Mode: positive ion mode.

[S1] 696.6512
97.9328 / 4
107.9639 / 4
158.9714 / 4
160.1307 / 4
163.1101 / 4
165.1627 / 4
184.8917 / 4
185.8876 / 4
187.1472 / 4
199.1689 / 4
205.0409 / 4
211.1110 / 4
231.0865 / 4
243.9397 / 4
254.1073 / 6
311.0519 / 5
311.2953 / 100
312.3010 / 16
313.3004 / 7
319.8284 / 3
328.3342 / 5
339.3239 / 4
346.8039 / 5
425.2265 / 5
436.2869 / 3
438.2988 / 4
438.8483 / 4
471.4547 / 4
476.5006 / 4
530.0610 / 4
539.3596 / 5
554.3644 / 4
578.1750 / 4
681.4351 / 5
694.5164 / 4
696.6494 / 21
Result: Best ion formula, uncertain: C43H86NO5+. Eluted at 11.1 min.
Annotated peaks: 311.2953 = C20H39O2+ | 696.6494 = C43H86NO5+ precursor

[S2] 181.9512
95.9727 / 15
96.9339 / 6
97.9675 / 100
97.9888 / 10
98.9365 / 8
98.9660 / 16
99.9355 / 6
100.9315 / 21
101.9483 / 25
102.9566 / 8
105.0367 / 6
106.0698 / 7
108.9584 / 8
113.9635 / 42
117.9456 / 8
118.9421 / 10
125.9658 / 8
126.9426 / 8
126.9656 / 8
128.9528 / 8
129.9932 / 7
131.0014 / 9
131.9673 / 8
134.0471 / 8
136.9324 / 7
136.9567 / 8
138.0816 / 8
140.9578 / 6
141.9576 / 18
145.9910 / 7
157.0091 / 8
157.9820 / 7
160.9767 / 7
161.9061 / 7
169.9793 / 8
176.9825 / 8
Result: Likely inorganic or metal-containing ion. A better scan would help confirm this. Eluted at 12.0 min.

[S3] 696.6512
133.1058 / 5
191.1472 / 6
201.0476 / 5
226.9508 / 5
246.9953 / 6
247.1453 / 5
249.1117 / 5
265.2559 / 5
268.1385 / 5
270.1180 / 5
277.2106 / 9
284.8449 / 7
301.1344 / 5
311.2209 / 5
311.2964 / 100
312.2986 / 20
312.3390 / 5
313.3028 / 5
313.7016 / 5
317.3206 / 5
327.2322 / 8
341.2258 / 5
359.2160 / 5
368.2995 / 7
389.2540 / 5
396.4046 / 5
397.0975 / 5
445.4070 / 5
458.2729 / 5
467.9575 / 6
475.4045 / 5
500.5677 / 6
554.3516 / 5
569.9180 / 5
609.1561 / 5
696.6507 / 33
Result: Best ion formula, uncertain: C43H86NO5+. Eluted at 14.7 min.
Ranked candidates for C43H86NO5 [M]+: 15% 2-hydroxyethyl-methyl-bis(2-octadecanoyloxyethyl)azanium, CCCCCCCCCCCCCCCCCC(=O)OCC[N+](C)(CCO)CCOC(=O)CCCCCCCCCCCCCCCCC | 85% other
Annotated peaks: 265.2559 = C18H33O+ | 311.2209 = C18H31O4+ | 311.2964 = C20H39O2+ | 317.3206 = C23H41+

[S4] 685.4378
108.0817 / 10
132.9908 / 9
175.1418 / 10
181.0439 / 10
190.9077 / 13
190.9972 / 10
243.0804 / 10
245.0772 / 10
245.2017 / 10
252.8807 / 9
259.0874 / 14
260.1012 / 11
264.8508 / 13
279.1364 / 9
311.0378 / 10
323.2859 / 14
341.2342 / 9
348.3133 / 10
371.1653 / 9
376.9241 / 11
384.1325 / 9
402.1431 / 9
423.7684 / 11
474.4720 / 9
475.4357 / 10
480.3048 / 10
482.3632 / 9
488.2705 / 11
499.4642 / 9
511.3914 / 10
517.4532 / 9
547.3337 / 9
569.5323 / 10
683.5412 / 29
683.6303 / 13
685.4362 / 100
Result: Best ion formula, uncertain: C42H63NaO4P+. This ion alone may not settle the call. Eluted at 14.8 min.

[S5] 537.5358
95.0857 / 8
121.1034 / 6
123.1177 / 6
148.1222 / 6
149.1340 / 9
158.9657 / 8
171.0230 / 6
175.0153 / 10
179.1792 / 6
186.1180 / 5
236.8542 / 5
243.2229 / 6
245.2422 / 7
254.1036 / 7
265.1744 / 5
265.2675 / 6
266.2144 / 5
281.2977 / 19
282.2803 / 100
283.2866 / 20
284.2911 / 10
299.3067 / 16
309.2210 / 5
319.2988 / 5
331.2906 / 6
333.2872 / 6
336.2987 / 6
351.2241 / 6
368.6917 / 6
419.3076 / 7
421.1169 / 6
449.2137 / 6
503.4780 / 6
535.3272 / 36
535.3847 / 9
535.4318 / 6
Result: Best ion formula, uncertain: C34H69N2O2+. This spectrum alone may not be enough to confirm it. Eluted at 14.8 min.
Ranked candidates for C34H68N2O2 [M+H]+: 36% N-[2-(hexadecanoylamino)ethyl]hexadecanamide, CCCCCCCCCCCCCCCC(=O)NCCNC(=O)CCCCCCCCCCCCCCC | 64% other
Annotated peaks: 95.0857 = C7H11+ | 123.1177 = C9H15+ | 149.1340 = C11H17+ | 179.1792 = C13H23+ | 266.2144 = C16H28NO2+ | 281.2977 = C18H37N2+ | 282.2803 = C18H36NO+ | 299.3067 = C18H39N2O+

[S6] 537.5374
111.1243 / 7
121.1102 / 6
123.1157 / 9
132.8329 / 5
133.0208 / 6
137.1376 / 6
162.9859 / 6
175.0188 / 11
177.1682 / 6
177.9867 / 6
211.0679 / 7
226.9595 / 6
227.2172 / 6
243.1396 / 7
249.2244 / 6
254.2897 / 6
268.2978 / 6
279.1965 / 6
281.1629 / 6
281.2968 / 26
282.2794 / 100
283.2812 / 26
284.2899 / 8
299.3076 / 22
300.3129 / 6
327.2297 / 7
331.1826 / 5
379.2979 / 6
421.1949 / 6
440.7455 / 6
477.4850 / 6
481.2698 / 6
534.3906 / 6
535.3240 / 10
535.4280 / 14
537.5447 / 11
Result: Ranked ion formulas (unconfirmed): C34H69N2O2+ (score 0.21, explains 45%). Eluted at 14.8 min.

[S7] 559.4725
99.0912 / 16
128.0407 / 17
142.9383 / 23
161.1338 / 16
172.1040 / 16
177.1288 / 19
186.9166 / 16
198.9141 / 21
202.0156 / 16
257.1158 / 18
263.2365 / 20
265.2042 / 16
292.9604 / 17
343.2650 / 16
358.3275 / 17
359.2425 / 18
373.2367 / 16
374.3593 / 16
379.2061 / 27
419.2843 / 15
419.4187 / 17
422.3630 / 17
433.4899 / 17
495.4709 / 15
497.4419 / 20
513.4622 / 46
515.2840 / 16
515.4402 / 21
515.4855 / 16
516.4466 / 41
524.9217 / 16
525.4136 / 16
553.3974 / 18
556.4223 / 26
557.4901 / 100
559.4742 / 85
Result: Mass differences fit CO2 to 515.4855. By mass alone: 99.0912 C5H11N2+. Eluted at 14.9 min.

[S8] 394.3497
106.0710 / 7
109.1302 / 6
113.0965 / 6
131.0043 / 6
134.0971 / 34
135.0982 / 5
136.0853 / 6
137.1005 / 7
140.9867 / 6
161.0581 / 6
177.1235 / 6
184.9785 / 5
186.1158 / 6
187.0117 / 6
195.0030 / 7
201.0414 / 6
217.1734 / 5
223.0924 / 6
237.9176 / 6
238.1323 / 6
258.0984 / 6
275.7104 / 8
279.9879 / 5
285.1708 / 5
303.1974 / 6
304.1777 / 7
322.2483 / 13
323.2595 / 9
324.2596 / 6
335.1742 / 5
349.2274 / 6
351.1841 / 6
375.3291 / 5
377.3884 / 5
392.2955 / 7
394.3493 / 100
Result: Best ion formula, uncertain: C28H44N+. A better scan would help confirm this. Eluted at 14.9 min.

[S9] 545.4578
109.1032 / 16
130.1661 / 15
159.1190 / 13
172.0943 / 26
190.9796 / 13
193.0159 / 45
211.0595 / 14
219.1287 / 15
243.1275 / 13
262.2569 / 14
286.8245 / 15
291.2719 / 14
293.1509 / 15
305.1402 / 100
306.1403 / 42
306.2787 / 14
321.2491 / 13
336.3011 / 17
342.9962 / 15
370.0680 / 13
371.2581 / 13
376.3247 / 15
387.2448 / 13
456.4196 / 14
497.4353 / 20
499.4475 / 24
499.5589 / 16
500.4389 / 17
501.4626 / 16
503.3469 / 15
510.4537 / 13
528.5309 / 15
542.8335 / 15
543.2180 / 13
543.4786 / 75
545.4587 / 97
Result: Mass differences fit CH3NO to 500.4389. By mass alone: 109.1032 C8H13+. Eluted at 14.9 min.

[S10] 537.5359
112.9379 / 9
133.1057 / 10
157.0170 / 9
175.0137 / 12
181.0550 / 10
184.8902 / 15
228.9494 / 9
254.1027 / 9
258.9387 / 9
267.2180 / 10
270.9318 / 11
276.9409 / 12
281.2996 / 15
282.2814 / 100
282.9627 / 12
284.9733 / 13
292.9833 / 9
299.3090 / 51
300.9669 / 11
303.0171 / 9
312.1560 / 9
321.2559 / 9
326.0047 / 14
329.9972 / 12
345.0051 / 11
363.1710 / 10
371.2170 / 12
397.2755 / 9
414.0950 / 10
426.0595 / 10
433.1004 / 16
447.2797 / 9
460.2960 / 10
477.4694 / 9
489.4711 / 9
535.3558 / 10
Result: C34H69N2O2+; most likely C34H68N2O2 as [M+H]+. No structure assigned. Eluted at 15.2 min.

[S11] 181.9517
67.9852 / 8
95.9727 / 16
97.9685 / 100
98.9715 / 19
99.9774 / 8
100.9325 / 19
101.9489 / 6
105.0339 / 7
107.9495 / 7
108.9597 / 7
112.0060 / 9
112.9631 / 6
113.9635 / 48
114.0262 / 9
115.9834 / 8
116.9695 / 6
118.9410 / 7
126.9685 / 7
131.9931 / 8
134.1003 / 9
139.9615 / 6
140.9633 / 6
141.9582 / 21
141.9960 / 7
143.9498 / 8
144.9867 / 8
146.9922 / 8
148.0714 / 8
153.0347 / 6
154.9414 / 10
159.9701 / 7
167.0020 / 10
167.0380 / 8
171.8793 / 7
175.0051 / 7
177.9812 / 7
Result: Likely inorganic or metal-containing ion. A better scan would help confirm this. Eluted at 15.8 min.

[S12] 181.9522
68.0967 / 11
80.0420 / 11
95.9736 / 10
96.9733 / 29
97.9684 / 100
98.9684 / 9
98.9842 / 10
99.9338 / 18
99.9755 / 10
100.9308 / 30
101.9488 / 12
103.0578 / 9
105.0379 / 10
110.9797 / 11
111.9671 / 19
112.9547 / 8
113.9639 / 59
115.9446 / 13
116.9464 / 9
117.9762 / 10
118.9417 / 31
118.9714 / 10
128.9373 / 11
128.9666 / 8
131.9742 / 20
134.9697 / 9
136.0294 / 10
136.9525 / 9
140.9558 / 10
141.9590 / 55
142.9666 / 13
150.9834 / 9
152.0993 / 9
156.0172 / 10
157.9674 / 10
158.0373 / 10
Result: Likely inorganic or metal-containing ion. A better scan would help confirm this. Eluted at 15.9 min.

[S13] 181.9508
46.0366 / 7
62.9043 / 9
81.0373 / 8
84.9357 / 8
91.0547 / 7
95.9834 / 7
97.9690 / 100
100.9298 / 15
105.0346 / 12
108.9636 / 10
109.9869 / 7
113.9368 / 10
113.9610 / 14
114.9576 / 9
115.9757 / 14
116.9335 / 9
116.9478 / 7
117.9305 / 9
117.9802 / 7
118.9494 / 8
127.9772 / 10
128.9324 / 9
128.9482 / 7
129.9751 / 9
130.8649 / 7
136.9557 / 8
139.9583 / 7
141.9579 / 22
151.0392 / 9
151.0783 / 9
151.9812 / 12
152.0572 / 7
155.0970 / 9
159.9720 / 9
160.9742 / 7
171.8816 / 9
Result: Likely inorganic or metal-containing ion. A better scan would help confirm this. Eluted at 16.0 min.

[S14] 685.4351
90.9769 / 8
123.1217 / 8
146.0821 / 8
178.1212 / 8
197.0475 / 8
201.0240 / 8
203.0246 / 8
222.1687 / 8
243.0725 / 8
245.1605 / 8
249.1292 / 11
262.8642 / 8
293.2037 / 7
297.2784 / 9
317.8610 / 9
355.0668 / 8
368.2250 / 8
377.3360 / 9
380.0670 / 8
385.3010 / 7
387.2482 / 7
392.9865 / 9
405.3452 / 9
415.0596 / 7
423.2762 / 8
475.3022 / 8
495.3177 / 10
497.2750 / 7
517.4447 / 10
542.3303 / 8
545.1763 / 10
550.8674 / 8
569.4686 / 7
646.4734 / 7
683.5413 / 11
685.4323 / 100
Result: Best ion formula, uncertain: C42H63NaO4P+. This ion alone may not settle the call. Eluted at 18.8 min.

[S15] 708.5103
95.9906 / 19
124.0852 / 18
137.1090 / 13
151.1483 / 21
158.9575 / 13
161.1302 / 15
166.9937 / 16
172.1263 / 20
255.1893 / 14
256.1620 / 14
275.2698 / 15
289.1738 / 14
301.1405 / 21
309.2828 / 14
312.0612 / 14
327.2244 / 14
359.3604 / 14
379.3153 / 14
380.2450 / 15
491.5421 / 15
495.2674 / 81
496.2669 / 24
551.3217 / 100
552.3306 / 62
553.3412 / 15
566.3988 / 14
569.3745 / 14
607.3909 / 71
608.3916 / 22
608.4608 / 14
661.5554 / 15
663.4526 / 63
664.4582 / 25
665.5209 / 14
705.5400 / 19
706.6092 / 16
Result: Mass differences fit C2H7N to 663.4526. By mass alone: 137.1090 C8H13N2+. Eluted at 18.9 min.

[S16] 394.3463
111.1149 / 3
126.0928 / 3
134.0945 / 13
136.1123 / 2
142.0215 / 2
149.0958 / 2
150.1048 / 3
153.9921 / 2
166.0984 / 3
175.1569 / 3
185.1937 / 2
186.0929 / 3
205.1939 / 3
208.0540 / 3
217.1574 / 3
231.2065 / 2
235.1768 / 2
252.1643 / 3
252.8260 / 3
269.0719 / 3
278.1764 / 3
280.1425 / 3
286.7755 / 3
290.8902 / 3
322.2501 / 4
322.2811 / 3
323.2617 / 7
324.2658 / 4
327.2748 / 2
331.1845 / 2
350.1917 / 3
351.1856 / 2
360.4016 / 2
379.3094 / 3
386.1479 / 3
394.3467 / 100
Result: The ion is C28H44N+. A better scan would help confirm this. Eluted at 18.9 min.

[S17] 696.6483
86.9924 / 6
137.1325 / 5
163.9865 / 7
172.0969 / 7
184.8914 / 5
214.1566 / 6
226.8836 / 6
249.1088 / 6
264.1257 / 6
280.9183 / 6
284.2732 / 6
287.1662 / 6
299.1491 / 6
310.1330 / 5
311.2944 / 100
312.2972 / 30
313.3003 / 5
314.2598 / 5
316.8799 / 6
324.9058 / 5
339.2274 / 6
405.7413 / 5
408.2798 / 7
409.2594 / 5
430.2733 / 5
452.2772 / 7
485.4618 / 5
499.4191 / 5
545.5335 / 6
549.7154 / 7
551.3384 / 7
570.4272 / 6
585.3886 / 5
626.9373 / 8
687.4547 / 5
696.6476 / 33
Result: Best ion formula, uncertain: C43H86NO5+. Eluted at 19.1 min.
Annotated peaks: 137.1325 = C10H17+ | 172.0969 = C8H14NO3+ | 311.2944 = C20H39O2+ | 485.4618 = C30H61O4+ | 696.6476 = C43H86NO5+ precursor

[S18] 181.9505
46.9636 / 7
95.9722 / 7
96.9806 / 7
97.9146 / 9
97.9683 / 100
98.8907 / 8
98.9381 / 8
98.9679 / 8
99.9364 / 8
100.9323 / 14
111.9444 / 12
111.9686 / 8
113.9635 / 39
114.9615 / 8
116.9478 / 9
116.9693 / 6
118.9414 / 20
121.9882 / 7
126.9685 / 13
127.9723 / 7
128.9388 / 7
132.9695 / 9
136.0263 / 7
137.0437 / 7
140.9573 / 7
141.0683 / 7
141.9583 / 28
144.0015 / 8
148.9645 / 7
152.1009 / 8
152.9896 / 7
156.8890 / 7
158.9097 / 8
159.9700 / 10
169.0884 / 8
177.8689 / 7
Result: Likely inorganic or metal-containing ion. A better scan would help confirm this. Eluted at 20.0 min.

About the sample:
Instrument: maXis
Run type: blank
Study: Cave Bacteria Metabolic Profiling
Tags: Cave Bacteria
